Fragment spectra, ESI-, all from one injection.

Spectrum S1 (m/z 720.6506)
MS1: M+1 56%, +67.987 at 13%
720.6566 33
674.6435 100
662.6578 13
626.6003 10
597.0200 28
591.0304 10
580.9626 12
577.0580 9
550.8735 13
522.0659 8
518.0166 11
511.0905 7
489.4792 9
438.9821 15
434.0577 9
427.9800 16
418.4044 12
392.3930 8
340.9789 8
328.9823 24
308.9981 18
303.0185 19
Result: Tentative composition C45H86NO5-. Elutes at 15.9 min. Collision energy 20.

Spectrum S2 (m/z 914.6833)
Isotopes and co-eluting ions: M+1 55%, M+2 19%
914.6851 9 C51H97NO10P- (precursor)
857.0247 3
855.6663 12
855.1216 3
854.8969 3
854.6624 100 C49H93NO8P- (loss of C2H4O2)
809.6097 3
800.6787 3
711.9980 6
590.4155 4 C31H61NO7P-
365.3421 11 C24H45O2-
337.3088 3
281.2473 7 C18H33O2-
112.9843 4
Result: A weak lead: PE 44:2, C49H94NO8P, [M+CH3COO]-. Elutes at 16.0 min. Collision energy 20.

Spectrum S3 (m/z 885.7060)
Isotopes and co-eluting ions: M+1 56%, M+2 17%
885.6985 6 C50H98N2O8P- (precursor)
866.0440 3
826.6930 10
825.6840 100 C48H94N2O6P- (loss of C2H4O2)
726.0290 4
493.0087 3
446.0610 4
269.9210 6
112.9853 5
Result: Likely the lipid SM 43:2;O2 (C48H95N2O6P, [M+CH3COO]-). Elutes at 16.0 min. Collision energy 20.

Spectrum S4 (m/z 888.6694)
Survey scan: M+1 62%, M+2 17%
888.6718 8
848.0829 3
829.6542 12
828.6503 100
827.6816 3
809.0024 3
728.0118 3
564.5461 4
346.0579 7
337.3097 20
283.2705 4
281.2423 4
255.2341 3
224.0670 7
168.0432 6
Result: Ion formula C49H95NO10P-; adduct and structure open. Elutes at 16.0 min. Collision energy 20.

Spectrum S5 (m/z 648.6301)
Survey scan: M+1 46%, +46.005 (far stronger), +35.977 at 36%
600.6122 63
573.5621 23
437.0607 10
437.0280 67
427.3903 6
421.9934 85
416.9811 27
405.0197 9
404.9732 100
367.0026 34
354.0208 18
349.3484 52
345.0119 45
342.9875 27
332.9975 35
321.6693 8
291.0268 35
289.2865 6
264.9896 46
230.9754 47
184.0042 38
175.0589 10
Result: Tentative composition C42H82NO3-. Much of the strong signal is not assigned to this ion. Elutes at 16.0 min. Collision energy 40.

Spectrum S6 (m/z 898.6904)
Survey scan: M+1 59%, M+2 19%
898.6850 12 C51H97NO9P- (precursor)
879.0247 3
852.6011 4
839.6700 15
839.3349 3
839.2234 5
838.6646 100 C49H93NO7P- (loss of C2H4O2)
756.9736 6
722.5637 4
707.1064 4
694.9895 6
693.0309 4
573.0508 10
363.3265 17 C24H43O2-
361.3095 10 C24H41O2-
349.3079 6
327.0234 6
226.0020 10
211.1311 4
161.0197 3
Result: Tentative composition C51H97NO9P-. Class: Glycerophospholipids. Elutes at 16.1 min. Collision energy 20.

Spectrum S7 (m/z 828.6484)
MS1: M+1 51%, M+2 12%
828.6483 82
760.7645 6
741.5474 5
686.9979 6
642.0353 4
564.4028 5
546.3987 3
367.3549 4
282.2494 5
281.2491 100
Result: Tentative composition C47H91NO8P-. This ion alone may not settle the call. Elutes at 16.1 min. Collision energy 20.

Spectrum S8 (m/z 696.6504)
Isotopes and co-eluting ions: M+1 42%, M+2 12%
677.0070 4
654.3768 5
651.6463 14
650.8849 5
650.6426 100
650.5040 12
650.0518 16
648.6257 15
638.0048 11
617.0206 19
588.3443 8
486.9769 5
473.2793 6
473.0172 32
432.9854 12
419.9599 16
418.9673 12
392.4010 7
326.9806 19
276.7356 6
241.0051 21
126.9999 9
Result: Ion formula C43H86NO5-; adduct and structure open. Much of the strong signal is not assigned to this ion. Elutes at 16.2 min. Collision energy 20.

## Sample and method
MS platform: Agilent 6560 Ion Mobility
Preparation in this study: Cell lysis, methanol protein precipitation, MTBE liquid-liquid extraction with SPLASH LIPIDOMIX; hydrophobic phase analysed by reversed-phase LC-MS (Hypersil GOLD aQ) on Agilent 6560 ion mobility, negative mode.
Run type: pooled QC
Method: negative mode, DDA, reversed phase lipidomics
This injection: chromatography: Reversed phase; Thermo Hypersil GOLD aQ (100 x 2.1mm,1.9um); material: Kidney
Dataset: Hypertonic stress promotes intracellular lipid accumulation via glutamine anaplerosis
Accession: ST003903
